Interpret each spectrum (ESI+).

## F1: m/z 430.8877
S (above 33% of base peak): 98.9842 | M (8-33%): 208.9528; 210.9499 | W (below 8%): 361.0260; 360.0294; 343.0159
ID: Reads as inorganic or metal-containing ion. It comes off at 3.8 min.

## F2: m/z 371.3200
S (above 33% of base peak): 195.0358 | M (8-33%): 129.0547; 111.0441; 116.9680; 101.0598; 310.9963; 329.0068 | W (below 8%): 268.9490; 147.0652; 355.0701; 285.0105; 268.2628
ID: Low-mass fragments fit 129.0547 C6H9O3+, 111.0441 C6H7O2+, 101.0598 C5H9O2+. No formula scored well. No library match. It comes off at 5.1 min.

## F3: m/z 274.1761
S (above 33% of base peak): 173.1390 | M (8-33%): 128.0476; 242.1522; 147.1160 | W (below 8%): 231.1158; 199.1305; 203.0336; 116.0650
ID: Ion formula probably C12H24N3O4+. This scan alone may not settle the call. Much of the strong signal is not assigned to this ion. It comes off at 3.9 min.

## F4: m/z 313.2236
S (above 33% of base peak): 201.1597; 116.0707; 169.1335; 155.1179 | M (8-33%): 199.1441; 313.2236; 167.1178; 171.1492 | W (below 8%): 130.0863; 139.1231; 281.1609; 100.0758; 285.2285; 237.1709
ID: Low-mass fragments fit 155.1179 C8H15N2O+, 139.1231 C8H15N2+, 130.0863 C6H12NO2+, 116.0707 C5H10NO2+. Ranked ion formulas (unconfirmed): C15H29N4O3+ 0.10. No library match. It comes off at 3.9 min.

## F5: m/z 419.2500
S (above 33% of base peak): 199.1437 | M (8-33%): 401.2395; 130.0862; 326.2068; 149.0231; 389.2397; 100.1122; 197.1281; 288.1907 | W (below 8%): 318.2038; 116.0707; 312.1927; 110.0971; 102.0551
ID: Losses from the precursor: H2O to 401.2395, CH2O to 389.2397. Low-mass fragments fit 130.0862 C6H12NO2+, 100.1122 C6H14N+. Ranked ion formulas (unconfirmed): C18H35N4O7+ 0.42. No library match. It comes off at 4.2 min.

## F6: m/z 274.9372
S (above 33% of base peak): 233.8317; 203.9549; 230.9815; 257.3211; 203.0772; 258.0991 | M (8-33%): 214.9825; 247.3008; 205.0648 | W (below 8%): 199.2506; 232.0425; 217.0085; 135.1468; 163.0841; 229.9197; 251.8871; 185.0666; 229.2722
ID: Reads as inorganic or metal-containing ion. This scan alone may not settle the call. It comes off at 3.6 min.

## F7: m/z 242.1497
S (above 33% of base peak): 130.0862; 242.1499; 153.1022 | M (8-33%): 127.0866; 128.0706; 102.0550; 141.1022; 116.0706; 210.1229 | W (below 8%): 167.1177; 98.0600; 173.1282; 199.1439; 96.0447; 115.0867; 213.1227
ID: Losses from the precursor: CH4O to 210.1229. Ranked ion formulas (unconfirmed): C11H20N3O3+ 0.74. Top candidate: [M+H]+ of C11H19N3O3. If C11H20N3O3+: peaks explained: 210.1229 C10H16N3O2+, 199.1439 C10H19N2O2+, 173.1282 C8H17N2O2+, 167.1177 C9H15N2O+, 153.1022 C8H13N2O+, 141.1022 C7H13N2O+, 130.0862 C6H12NO2+, 128.0706 C6H10NO2+, 127.0866 C6H11N2O+, 116.0706 C5H10NO2+, 115.0867 C5H11N2O+, 102.0550 C4H8NO2+, 98.0600 C5H8NO+, 96.0447 C5H6NO+. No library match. It comes off at 4.2 min.

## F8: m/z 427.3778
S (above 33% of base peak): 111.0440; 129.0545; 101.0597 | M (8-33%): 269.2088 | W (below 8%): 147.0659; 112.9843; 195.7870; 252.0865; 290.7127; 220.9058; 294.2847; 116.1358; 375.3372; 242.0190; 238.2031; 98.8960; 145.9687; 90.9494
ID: Ranked ion formulas (unconfirmed): C26H51O4+ 0.87. Top candidate: [M+H]+ of C26H50O4. If C26H51O4+: fragment formulas: 147.0659 C6H11O4+, 129.0545 C6H9O3+, 111.0440 C6H7O2+, 101.0597 C5H9O2+. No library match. It comes off at 4.3 min.

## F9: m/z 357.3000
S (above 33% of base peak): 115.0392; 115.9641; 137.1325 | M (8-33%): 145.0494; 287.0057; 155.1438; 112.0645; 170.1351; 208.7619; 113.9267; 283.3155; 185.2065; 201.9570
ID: Ion formula probably C21H41O4+. It comes off at 5.1 min.
Peak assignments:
  115.0392 C5H7O3+
  137.1325 C10H17+
  145.0494 C6H9O4+
  155.1438 C10H19O+
Candidates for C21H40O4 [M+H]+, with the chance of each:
  bis(2-ethylhexyl) pentanedioate, CCCCC(CC)COC(=O)CCCC(=O)OCC(CC)CCCC, p=0.13
  dioctyl pentanedioate, CCCCCCCCOC(=O)CCCC(=O)OCCCCCCCC, p=0.06
  none of these, p=0.81

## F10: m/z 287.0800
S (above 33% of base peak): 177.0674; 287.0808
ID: Ion formula probably C9H21O6P2+. It comes off at 5.1 min.
Peak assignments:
  177.0674 C7H14O3P+
  287.0808 precursor
Candidates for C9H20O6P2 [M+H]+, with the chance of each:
  CCC1(COP(C)(=O)OC)COP(C)(=O)OC1, p=0.47
  none of these, p=0.53

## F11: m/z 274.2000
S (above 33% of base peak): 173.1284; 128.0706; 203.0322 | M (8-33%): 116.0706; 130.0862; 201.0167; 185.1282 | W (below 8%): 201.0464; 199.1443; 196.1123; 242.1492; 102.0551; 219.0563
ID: Low-mass fragments fit 130.0862 C6H12NO2+, 128.0706 C6H10NO2+, 116.0706 C5H10NO2+. No formula scored well. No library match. It comes off at 4.9 min.

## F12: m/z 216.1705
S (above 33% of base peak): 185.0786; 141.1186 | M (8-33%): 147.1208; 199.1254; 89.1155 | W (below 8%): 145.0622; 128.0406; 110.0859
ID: Ion formula C10H22N3O2+; adduct and structure open. This scan alone may not settle the call. Much of the strong signal is not assigned to this ion. It comes off at 3.7 min.

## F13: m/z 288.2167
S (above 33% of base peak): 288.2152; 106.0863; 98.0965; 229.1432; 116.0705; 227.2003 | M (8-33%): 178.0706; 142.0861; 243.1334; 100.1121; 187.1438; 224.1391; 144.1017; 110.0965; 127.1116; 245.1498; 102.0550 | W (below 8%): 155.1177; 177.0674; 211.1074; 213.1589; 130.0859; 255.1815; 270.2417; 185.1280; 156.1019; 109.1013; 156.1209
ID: Ion formula probably C15H30NO4+. It comes off at 4.5 min.
Peak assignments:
  98.0965 C6H12N+
  100.1121 C6H14N+
  102.0550 C4H8NO2+
  106.0863 C4H12NO2+
  110.0965 C7H12N+
  116.0705 C5H10NO2+
  127.1116 C8H15O+
  130.0859 C6H12NO2+
  142.0861 C7H12NO2+
  144.1017 C7H14NO2+
  227.2003 C14H27O2+
  229.1432 C12H21O4+
  288.2152 precursor

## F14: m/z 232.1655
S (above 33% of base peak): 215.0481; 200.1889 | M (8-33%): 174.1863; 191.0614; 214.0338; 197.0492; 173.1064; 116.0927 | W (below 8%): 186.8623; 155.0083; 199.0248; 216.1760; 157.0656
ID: Ion formula probably C10H22N3O3+. This scan alone may not settle the call. Much of the strong signal is not assigned to this ion. It comes off at 3.5 min.

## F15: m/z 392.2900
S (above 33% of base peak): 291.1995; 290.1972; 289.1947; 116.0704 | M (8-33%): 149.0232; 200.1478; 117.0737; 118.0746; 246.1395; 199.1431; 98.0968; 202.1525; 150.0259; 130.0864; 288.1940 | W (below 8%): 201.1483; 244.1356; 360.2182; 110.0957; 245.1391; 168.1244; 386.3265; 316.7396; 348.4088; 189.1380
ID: Ion formula probably C22H38N3O3+. It comes off at 4.6 min.
Peak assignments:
  98.0968 C6H12N+
  110.0957 C7H12N+
  116.0704 C5H10NO2+
  130.0864 C6H12NO2+
  149.0232 C8H5O3+
  189.1380 C12H17N2+
  201.1483 C11H21O3+
  291.1995 C21H25N+•

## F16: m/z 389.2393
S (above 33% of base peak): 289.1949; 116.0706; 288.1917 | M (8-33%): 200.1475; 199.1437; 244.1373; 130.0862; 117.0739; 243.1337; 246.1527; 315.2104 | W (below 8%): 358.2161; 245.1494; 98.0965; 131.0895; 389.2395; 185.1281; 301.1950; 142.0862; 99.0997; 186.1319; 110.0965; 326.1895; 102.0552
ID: Low-mass fragments fit 116.0706 C5H10NO2+, 98.0965 C6H12N+. No formula scored well. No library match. It comes off at 4.2 min.

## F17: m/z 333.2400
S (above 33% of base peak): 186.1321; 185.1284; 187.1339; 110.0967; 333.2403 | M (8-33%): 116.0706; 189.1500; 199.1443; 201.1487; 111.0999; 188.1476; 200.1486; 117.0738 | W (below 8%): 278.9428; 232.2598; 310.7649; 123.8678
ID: Low-mass fragments fit 116.0706 C5H10NO2+, 110.0967 C7H12N+. No formula scored well. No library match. It comes off at 3.7 min.

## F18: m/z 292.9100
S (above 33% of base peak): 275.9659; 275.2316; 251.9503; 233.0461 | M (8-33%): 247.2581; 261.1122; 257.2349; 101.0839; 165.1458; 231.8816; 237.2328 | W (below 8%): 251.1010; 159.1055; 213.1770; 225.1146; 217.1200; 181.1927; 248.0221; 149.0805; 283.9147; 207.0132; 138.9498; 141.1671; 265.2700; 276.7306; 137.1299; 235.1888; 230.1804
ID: Reads as inorganic or metal-containing ion. This scan alone may not settle the call. It comes off at 3.6 min.

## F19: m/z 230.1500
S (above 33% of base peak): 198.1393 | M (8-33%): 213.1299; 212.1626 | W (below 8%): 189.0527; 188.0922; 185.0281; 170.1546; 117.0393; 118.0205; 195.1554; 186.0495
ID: Ion formula probably C10H20N3O3+. This scan alone may not settle the call. Much of the strong signal is not assigned to this ion. It comes off at 3.5 min.

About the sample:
Source: Mus musculus
MS platform: LTQ Orbitrap Velos
Method: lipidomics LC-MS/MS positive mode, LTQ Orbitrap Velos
Material: lung
Time: 1 days
Data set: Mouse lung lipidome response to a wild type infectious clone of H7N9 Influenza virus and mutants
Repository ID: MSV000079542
